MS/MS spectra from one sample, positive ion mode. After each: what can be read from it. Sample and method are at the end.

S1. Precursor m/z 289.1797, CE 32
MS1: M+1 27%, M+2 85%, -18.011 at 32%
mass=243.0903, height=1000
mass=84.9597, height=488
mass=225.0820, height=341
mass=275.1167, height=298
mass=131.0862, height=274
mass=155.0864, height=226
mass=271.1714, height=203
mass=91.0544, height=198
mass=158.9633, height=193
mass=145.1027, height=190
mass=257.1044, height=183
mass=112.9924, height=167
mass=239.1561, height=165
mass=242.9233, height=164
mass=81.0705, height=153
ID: The ion is C18H25O3+. A better scan would help confirm this. Much of the strong signal is not assigned to this ion. It comes off at 11.2 min.

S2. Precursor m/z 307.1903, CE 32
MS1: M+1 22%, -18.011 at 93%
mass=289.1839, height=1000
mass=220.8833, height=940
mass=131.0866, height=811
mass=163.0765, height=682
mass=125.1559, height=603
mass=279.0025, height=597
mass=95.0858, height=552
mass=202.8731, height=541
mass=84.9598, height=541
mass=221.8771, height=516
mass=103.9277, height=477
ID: The ion is C18H27O4+. A better scan would help confirm this. It comes off at 11.2 min.

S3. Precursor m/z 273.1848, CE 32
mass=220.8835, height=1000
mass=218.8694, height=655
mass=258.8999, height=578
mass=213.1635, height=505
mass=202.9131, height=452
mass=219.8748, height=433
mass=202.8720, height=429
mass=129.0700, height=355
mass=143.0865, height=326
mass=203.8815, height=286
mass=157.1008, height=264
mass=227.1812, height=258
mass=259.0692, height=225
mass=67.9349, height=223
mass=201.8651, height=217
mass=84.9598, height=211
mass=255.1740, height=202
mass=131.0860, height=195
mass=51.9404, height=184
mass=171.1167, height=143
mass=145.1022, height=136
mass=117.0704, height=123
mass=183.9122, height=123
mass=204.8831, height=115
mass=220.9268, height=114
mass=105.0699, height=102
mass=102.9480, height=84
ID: Mass differences fit C2H4O2 to 213.1635. Fragments with one fitting formula: 171.1167 C13H15+, 157.1008 C12H13+, 131.0860 C10H11+, 129.0700 C10H9+, 117.0704 C9H9+, 105.0699 C8H9+. No confident formula. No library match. The spectrum may be mixed. It comes off at 11.2 min.

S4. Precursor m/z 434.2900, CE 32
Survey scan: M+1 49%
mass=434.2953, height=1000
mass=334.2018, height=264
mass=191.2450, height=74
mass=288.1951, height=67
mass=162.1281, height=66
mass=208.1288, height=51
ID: Formula candidates: C25H40NO5+ (67% of fragment height). Assuming C25H40NO5+: main product ions: 334.2018 C19H28NO4+, 288.1951 C18H26NO2+, 162.1281 C11H16N+. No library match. It comes off at 11.2 min.

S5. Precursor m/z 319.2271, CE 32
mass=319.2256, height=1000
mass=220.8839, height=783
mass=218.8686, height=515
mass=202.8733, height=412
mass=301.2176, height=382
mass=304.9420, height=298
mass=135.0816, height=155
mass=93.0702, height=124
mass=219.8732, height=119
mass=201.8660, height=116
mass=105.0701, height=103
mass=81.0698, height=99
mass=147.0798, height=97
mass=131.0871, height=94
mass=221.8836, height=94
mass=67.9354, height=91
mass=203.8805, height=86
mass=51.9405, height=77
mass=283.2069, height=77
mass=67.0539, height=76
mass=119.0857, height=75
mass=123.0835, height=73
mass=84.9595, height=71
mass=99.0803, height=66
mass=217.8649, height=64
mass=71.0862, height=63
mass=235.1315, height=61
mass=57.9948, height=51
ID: The ion is C20H31O3+. A better scan would help confirm this. Much of the strong signal is not assigned to this ion. The spectrum may be mixed. It comes off at 11.2 min.

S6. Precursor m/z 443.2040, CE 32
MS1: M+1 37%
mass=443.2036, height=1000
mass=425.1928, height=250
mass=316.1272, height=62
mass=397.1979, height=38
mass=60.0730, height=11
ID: Tentative composition C23H32NaO7+. Estimated probability 0.76. It comes off at 11.2 min.
Structure candidates for C23H32O7 [M+Na]+, most likely first: O=C(O)C1(CCCCCc2cc(O)c(CCCCC3(C(=O)O)CC3)c(O)c2O)CC1: 10% | O=C(O)C1(CCCCCc2c(O)cc(CCCCC3(C(=O)O)CC3)c(O)c2O)CC1: 10% | O=C(O)C1(CCCCCc2c(O)c(O)cc(CCCCC3(C(=O)O)CC3)c2O)CC1: 9% | O=C(O)C1(CCCCCc2c(O)c(O)cc(O)c2CCCCC2(C(=O)O)CC2)CC1: 9% | O=C(O)C1(CCCCCc2c(CCCCC3(C(=O)O)CC3)cc(O)c(O)c2O)CC1: 8% | none of these: 54%
Peaks: 397.1979: C22H30NaO5+ loss of CH2O2 | 425.1928: C23H30NaO6+ loss of H2O | 443.2036: precursor

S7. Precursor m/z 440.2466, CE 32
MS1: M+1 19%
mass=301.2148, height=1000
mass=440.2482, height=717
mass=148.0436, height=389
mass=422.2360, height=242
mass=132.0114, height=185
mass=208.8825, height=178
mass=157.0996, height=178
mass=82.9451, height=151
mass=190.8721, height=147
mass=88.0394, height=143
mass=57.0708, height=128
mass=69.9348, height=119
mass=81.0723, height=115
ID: Tentative composition C23H38NO5S+. It comes off at 11.2 min.

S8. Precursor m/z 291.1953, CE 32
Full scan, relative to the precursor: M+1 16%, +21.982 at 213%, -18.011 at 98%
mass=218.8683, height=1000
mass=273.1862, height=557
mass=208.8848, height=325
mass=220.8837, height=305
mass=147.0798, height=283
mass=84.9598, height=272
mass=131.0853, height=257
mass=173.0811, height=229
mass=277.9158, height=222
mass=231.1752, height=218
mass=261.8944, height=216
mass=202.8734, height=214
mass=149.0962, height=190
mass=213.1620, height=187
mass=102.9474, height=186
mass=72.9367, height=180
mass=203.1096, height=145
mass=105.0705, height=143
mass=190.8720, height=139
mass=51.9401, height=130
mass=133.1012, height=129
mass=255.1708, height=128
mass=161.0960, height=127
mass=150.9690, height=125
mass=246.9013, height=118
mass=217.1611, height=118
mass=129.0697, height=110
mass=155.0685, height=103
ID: Tentative composition C18H27O3+. It comes off at 11.2 min.

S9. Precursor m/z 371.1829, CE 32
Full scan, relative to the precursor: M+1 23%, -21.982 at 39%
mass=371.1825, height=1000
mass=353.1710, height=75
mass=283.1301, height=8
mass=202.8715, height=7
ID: Tentative composition C20H28NaO5+. It comes off at 11.2 min.

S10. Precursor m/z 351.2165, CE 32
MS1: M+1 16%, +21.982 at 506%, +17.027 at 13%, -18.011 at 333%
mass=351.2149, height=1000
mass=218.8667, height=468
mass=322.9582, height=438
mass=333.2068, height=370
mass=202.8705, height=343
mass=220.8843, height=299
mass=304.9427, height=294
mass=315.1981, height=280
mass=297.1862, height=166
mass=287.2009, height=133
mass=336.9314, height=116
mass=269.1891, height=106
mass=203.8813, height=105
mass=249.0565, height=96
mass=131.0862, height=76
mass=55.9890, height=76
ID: Tentative composition C20H31O5+. Much of the strong signal is not assigned to this ion. It comes off at 11.2 min.

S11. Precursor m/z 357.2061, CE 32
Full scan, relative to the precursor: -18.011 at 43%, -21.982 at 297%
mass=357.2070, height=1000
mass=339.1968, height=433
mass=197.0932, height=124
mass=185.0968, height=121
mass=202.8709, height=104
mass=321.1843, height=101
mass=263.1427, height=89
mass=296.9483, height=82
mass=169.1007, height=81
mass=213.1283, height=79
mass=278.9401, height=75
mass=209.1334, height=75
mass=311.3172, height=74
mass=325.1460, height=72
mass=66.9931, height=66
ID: Tentative composition C22H29O4+. Estimated probability 0.83. It comes off at 11.2 min.
Peaks: 169.1007: C13H13+ | 185.0968: C13H13O+ | 209.1334: C16H17+ | 213.1283: C15H17O+ | 263.1427: C19H19O+ loss of C3H10O3 | 321.1843: C22H25O2+ loss of 2 H2O | 339.1968: C22H27O3+ loss of H2O | 357.2070: precursor

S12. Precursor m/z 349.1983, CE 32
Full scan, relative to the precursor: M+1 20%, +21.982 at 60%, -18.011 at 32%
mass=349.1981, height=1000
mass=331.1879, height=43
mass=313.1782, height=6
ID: Tentative composition C18H30NaO5+. A better scan would help confirm this. Estimated probability 0.72. It comes off at 11.2 min.
Peaks: 331.1879: C18H28NaO4+ loss of H2O | 349.1981: precursor

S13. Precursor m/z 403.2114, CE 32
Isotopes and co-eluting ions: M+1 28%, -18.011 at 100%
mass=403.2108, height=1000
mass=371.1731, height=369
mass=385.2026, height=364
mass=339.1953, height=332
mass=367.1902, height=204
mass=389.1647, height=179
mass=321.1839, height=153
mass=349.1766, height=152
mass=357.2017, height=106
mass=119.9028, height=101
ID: Tentative composition C23H31O6+. A better scan would help confirm this. It comes off at 11.2 min.

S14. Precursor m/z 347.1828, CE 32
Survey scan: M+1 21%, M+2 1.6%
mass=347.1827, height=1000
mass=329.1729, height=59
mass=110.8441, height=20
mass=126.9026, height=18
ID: Tentative composition C18H28NaO5+. Estimated probability 0.62. It comes off at 11.2 min.
Structure candidates for C18H28O5 [M+Na]+, most likely first: CCC1C(=O)CC(O)C1C=CC(O)CC=CCCCCC(=O)O: 28% | CCC1C(O)CC(=O)C1C=CC(O)CC=CCCCCC(=O)O: 4% | none of these: 68%
Peaks: 329.1729: C18H26NaO4+ loss of H2O | 347.1827: precursor

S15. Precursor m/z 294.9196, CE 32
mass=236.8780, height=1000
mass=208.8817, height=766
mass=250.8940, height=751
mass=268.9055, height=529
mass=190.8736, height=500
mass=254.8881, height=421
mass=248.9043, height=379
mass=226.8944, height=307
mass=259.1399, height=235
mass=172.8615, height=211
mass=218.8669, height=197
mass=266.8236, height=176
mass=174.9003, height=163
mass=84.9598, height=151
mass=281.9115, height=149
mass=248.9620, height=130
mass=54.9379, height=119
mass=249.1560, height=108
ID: Likely inorganic or metal-containing ion. Estimated probability 0.80. The spectrum may be mixed. It comes off at 11.2 min.

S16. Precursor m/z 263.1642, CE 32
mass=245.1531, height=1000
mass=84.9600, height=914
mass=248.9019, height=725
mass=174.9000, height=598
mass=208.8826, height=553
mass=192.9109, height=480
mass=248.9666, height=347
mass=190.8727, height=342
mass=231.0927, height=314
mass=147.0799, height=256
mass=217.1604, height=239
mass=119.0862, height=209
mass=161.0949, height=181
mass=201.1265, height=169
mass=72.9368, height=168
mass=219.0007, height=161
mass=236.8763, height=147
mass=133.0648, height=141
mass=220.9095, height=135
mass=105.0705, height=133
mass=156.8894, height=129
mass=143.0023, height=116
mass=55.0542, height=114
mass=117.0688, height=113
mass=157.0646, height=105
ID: Mass differences fit H2O to 245.1531. Fragments with one fitting formula: 119.0862 C9H11+, 105.0705 C8H9+, 55.0542 C4H7+. No confident formula. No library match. The spectrum may be mixed. It comes off at 11.2 min.

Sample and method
Organism: Homo sapiens
Instrument: Thermo Q Exactive HF-X Orbitrap
Preparation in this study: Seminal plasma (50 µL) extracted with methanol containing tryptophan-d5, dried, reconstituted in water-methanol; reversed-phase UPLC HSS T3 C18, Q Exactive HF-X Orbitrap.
Run details: material: seminal plasma; birth outcome: Live birth; clinical group: normal semen quality; seminal quality: NSQ
Study: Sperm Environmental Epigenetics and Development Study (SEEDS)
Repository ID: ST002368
